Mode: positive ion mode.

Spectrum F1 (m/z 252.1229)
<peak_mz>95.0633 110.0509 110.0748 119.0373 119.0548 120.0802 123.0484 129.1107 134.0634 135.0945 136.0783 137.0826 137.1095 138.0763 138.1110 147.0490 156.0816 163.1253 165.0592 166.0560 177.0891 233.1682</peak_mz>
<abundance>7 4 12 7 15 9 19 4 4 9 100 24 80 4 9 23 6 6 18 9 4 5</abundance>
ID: Ion formula C13H18NO4+; adduct and structure open. It comes off at 168 s.

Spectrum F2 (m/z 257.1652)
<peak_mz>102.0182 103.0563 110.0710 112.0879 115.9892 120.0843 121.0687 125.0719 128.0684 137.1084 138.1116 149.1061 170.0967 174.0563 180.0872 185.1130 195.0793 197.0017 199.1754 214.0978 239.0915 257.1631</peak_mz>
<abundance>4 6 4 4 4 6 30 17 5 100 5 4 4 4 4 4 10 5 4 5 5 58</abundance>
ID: Low-mass fragments fit 137.1084 C8H13N2+. Ranked ion formulas (unconfirmed): C16H21N2O+, score 0.32. It comes off at 155 s.

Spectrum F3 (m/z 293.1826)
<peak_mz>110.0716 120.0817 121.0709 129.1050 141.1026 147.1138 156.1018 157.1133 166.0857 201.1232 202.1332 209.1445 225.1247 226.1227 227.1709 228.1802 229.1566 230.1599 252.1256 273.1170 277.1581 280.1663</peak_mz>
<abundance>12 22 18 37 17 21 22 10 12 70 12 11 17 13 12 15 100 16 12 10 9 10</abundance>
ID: Low-mass fragments fit 120.0817 C8H10N+. Often a marker: 120.0817 (phenylalanine immonium); isomers are possible. It comes off at 161 s.

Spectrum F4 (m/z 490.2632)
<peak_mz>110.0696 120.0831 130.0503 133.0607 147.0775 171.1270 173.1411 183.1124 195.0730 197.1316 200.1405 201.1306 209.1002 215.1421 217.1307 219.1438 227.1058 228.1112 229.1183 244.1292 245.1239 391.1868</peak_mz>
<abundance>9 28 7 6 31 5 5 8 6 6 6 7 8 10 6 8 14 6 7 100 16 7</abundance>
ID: Best ion formula, uncertain: C24H36N5O6+. This scan alone may not settle the call. Confidence 0.66. It comes off at 143 s.
Fragment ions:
- 391.1868 C20H27N2O6+ (loss of C4H9N3)
- 245.1239 C9H17N4O4+
- 244.1292 C10H18N3O4+
- 227.1058 C13H13N3O+•
- 217.1307 C8H17N4O3+
- 200.1405 C9H18N3O2+
- 195.0730 C4H11N4O5+
- 173.1411 C7H17N4O+
- 147.0775 C5H11N2O3+
- 133.0607 C4H9N2O3+
- 130.0503 C5H8NO3+
Possible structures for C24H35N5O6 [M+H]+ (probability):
- CC(C)C(NC(=O)C(N)Cc1ccccc1)C(=O)N1CCCC1C(=O)NC(CCC(N)=O)C(=O)O (in silico), p=0.09
- CC(C)C(N)C(=O)NC(Cc1ccccc1)C(=O)N1CCCC1C(=O)NC(CCC(N)=O)C(=O)O (in silico), p=0.03
- not listed, p=0.88

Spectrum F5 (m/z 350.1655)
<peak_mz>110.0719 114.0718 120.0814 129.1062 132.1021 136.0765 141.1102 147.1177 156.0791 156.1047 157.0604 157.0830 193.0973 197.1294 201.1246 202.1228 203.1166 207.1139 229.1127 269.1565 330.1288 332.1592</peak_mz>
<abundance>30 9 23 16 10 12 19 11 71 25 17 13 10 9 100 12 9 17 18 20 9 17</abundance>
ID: Precursor loses H2O to 332.1592. Low-mass fragments fit 147.1177 C11H15+, 120.0814 C8H10N+. Often a marker: 120.0814 (phenylalanine immonium); isomers are possible. It comes off at 152 s.

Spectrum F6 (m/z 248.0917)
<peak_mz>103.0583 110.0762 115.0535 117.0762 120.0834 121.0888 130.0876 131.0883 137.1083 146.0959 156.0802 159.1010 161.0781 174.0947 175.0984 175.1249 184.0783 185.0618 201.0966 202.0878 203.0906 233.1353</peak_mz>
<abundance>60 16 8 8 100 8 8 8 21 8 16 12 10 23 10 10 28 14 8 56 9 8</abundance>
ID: Best ion formula, uncertain: C13H14NO4+. Much of the strong signal is not assigned to this ion. It comes off at 176 s.

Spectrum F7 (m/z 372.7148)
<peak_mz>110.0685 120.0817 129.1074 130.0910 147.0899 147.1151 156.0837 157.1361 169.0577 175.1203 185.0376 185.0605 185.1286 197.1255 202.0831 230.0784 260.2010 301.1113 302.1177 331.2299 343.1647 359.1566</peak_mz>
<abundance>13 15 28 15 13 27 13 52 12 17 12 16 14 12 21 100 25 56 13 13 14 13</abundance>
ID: Low-mass fragments fit 120.0817 C8H10N+. Often a marker: 120.0817 (phenylalanine immonium); isomers are possible. It comes off at 151 s.

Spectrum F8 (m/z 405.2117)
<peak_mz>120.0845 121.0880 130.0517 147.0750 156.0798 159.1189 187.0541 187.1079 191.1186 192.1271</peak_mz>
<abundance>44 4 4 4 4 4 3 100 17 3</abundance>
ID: Best ion formula, uncertain: C20H29N4O5+. Confidence 0.58. It comes off at 148 s.
Fragment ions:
- 191.1186 C11H15N2O+
- 187.1079 C8H15N2O3+
Possible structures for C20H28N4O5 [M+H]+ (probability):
- CC(N)C(=O)NC(Cc1ccccc1)C(=O)N1CCCC1C(=O)NC(C)C(=O)O, p=0.23
- CC(NC(=O)C1CCCN1C(=O)C(C)NC(=O)C(N)Cc1ccccc1)C(=O)O (in silico), p=0.04
- not listed, p=0.73

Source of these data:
Source given for the study: animalia
Acquired on: maXis
Preparation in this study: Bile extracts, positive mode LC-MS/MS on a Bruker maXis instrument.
Material: bile
Method: positive mode LC-MS/MS, maXis
Title: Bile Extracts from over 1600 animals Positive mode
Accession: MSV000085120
